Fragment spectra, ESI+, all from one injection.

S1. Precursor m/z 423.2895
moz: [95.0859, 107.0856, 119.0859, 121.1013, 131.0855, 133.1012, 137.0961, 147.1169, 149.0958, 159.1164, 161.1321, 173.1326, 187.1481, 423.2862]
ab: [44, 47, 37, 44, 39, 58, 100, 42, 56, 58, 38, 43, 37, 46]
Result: By mass alone: 173.1326 C13H17+, 161.1321 C12H17+, 159.1164 C12H15+, 131.0855 C10H11+, 119.0859 C9H11+, 107.0856 C8H11+, 95.0859 C7H11+. It comes off at 3.9 min.

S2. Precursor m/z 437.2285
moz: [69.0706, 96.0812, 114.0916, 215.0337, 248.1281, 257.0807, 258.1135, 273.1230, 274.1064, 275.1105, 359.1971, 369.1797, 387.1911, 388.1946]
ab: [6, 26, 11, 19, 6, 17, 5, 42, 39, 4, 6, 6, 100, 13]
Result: By mass alone: 114.0916 C6H12NO+, 96.0812 C6H10N+, 69.0706 C5H9+. It comes off at 3.0 min.

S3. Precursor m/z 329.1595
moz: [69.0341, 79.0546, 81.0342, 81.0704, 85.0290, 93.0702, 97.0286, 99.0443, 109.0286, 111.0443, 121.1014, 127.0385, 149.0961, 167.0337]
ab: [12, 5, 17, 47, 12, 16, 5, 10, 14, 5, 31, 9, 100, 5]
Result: By mass alone: 109.0286 C6H5O2+, 99.0443 C5H7O2+, 97.0286 C5H5O2+, 93.0702 C7H9+, 85.0290 C4H5O2+, 81.0704 C6H9+, 81.0342 C5H5O+, 79.0546 C6H7+, 69.0341 C4H5O+. It comes off at 1.7 min.

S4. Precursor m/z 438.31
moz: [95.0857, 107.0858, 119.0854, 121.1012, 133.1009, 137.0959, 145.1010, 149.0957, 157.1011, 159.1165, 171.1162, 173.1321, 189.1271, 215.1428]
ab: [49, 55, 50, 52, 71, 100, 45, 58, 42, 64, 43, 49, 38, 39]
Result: By mass alone: 173.1321 C13H17+, 159.1165 C12H15+, 157.1011 C12H13+, 119.0854 C9H11+, 107.0858 C8H11+, 95.0857 C7H11+. It comes off at 3.8 min.

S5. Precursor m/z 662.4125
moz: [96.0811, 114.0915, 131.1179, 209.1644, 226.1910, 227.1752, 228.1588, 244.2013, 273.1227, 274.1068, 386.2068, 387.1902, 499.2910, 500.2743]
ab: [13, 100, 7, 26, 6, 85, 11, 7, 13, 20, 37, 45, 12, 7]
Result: By mass alone: 114.0915 C6H12NO+, 96.0811 C6H10N+. It comes off at 2.9 min.

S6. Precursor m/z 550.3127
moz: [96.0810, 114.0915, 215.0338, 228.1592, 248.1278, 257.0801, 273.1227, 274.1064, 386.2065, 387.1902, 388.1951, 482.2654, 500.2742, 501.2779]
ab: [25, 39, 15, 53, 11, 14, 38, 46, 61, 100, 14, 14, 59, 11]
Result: By mass alone: 114.0915 C6H12NO+, 96.0810 C6H10N+. It comes off at 3.1 min.

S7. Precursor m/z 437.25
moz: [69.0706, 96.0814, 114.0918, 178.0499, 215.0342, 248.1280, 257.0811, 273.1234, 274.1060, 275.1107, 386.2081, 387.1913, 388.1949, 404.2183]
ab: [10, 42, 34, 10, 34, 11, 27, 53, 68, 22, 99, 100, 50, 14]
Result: By mass alone: 114.0918 C6H12NO+, 96.0814 C6H10N+, 69.0706 C5H9+. It comes off at 2.7 min.

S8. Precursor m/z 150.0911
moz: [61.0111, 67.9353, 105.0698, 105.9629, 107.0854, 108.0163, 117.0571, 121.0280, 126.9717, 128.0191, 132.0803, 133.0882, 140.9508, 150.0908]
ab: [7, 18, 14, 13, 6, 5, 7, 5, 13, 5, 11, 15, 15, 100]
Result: By mass alone: 132.0803 C9H10N+, 107.0854 C8H11+, 105.0698 C8H9+. It comes off at 3.7 min.

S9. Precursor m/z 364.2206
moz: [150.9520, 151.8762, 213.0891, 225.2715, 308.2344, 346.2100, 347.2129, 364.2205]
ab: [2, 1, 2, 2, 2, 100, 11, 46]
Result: No confident match or formula. It comes off at 1.6 min.

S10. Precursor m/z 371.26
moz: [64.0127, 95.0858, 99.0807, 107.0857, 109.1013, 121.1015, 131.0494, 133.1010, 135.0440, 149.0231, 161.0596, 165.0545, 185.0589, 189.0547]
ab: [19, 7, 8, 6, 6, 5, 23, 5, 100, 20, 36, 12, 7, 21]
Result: By mass alone: 109.1013 C8H13+, 107.0857 C8H11+, 99.0807 C6H11O+, 95.0858 C7H11+. It comes off at 4.2 min.

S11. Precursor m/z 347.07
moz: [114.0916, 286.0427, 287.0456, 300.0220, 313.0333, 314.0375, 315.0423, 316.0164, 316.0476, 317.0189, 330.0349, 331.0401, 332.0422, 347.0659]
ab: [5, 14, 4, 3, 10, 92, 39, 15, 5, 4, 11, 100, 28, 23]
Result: By mass alone: 114.0916 C6H12NO+. It comes off at 3.0 min.

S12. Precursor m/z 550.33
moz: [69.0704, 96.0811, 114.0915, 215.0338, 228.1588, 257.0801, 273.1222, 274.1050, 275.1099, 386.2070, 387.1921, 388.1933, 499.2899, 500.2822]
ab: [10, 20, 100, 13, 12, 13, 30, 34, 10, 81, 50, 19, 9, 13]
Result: By mass alone: 96.0811 C6H10N+, 69.0704 C5H9+. It comes off at 2.8 min.

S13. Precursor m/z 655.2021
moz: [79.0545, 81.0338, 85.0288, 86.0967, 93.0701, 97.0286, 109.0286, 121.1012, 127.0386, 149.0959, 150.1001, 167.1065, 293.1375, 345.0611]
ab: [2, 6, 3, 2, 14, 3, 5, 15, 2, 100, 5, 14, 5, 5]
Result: By mass alone: 109.0286 C6H5O2+, 93.0701 C7H9+, 81.0338 C5H5O+. It comes off at 3.6 min.

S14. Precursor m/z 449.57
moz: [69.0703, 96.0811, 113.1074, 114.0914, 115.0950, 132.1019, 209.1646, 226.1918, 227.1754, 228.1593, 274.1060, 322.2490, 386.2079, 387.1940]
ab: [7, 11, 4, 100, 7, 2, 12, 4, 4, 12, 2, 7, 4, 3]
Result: By mass alone: 96.0811 C6H10N+, 69.0703 C5H9+. It comes off at 3.3 min.

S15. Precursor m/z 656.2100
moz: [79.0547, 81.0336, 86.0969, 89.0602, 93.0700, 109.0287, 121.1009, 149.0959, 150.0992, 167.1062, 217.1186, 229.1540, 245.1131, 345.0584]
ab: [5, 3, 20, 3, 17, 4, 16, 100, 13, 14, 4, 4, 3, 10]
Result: By mass alone: 93.0700 C7H9+, 86.0969 C5H12N+, 79.0547 C6H7+. Possible markers: 86.0969 (leucine or isoleucine immonium). It comes off at 3.6 min.

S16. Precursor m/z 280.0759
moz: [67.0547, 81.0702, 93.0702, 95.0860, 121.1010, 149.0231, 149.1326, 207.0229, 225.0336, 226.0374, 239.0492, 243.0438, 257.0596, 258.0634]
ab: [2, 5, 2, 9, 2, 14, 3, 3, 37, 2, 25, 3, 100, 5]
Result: By mass alone: 95.0860 C7H11+, 81.0702 C6H9+. It comes off at 3.8 min.

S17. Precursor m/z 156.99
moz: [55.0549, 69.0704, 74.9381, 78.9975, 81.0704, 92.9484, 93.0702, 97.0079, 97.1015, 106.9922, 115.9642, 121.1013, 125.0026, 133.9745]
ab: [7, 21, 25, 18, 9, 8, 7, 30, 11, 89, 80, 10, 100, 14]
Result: Unassigned. It comes off at 3.7 min.

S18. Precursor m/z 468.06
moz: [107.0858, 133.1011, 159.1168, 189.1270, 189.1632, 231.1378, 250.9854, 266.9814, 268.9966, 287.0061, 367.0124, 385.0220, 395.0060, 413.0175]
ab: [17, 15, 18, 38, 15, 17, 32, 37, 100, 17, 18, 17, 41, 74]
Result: By mass alone: 159.1168 C12H15+, 107.0858 C8H11+. It comes off at 4.1 min.

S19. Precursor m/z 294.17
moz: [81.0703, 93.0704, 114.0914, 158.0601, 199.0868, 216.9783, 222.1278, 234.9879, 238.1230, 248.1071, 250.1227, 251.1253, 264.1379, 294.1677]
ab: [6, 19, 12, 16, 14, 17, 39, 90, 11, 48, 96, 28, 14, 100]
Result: By mass alone: 93.0704 C7H9+, 81.0703 C6H9+. It comes off at 1.8 min.

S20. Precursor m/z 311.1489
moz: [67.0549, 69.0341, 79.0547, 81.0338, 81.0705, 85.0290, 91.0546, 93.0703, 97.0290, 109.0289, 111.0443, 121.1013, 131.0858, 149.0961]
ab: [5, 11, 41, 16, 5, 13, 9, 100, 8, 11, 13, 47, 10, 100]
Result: By mass alone: 131.0858 C10H11+, 111.0443 C6H7O2+, 109.0289 C6H5O2+, 97.0290 C5H5O2+, 93.0703 C7H9+, 91.0546 C7H7+, 85.0290 C4H5O2+, 81.0705 C6H9+, 81.0338 C5H5O+, 79.0547 C6H7+, 69.0341 C4H5O+, 67.0549 C5H7+. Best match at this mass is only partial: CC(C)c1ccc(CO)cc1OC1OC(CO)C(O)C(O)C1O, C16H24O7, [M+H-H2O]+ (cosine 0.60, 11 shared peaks). It comes off at 1.7 min.

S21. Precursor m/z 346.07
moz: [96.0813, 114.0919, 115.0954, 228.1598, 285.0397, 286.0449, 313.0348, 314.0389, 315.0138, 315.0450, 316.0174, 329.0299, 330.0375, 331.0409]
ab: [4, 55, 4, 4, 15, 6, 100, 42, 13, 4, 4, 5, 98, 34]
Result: By mass alone: 114.0919 C6H12NO+. It comes off at 2.7 min.

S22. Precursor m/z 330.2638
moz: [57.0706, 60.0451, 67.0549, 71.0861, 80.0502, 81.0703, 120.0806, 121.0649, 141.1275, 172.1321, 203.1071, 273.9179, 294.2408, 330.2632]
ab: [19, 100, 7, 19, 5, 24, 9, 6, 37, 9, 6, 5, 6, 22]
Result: By mass alone: 120.0806 C8H10N+, 81.0703 C6H9+, 80.0502 C5H6N+, 71.0861 C5H11+, 67.0549 C5H7+, 60.0451 C2H6NO+, 57.0706 C4H9+. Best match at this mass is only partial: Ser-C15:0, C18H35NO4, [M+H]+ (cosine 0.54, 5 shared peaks). It comes off at 3.9 min.

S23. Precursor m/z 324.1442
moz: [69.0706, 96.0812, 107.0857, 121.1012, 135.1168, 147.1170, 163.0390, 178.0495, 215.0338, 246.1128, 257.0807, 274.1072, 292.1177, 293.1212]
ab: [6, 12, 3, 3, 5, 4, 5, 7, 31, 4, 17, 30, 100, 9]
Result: By mass alone: 96.0812 C6H10N+, 69.0706 C5H9+. It comes off at 3.0 min.

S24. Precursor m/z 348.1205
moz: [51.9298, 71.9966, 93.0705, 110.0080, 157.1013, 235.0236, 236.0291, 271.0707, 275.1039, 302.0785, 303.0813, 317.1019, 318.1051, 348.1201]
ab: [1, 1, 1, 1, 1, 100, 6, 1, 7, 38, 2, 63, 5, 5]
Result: Unknown. It comes off at 4.1 min.

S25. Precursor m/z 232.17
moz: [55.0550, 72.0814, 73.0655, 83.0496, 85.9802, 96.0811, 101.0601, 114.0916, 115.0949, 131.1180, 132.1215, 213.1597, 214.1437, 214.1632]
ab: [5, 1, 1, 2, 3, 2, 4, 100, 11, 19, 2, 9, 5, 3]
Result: By mass alone: 114.0916 C6H12NO+, 55.0550 C4H7+. It comes off at 1.0 min.

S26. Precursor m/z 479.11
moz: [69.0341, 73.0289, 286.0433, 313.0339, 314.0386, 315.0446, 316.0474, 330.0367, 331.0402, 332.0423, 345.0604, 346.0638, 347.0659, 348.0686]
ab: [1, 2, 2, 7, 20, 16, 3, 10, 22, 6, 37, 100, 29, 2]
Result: Ion formula probably C22H21O12+. What was isolated is the M+2 isotope of that ion. It comes off at 2.9 min.

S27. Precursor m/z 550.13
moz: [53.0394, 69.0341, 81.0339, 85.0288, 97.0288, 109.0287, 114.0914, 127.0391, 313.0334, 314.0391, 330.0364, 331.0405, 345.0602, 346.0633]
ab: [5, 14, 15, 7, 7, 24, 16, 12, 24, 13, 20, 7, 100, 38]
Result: C25H25O14+; most likely C25H24O14 as [M+H]+. No structure assigned. What was isolated is the M+1 isotope of that ion. It comes off at 3.2 min.

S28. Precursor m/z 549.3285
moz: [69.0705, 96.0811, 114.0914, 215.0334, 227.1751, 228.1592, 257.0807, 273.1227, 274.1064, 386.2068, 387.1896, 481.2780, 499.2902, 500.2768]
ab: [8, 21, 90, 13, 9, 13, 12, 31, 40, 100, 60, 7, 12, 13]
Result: By mass alone: 96.0811 C6H10N+, 69.0705 C5H9+. It comes off at 2.8 min.

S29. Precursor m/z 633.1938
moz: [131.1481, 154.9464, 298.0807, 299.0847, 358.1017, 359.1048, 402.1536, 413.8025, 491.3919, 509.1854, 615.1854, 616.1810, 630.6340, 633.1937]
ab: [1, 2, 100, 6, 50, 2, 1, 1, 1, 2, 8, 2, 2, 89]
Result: Unknown. It comes off at 4.2 min.

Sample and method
Organism: Euphorbiaceae
MS platform: Q-Exactive Plus
Study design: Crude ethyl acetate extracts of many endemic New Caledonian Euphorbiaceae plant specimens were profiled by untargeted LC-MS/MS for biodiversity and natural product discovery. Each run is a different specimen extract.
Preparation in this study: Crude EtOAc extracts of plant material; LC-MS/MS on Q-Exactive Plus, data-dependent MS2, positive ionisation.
Material: plant crude extract
Setting: New Caledonia
Method: Q-Exactive Plus, ddMS2, positive mode
Extract: ethyl acetate
Title: New Caledonian Euphorbiaceae part2
Accession: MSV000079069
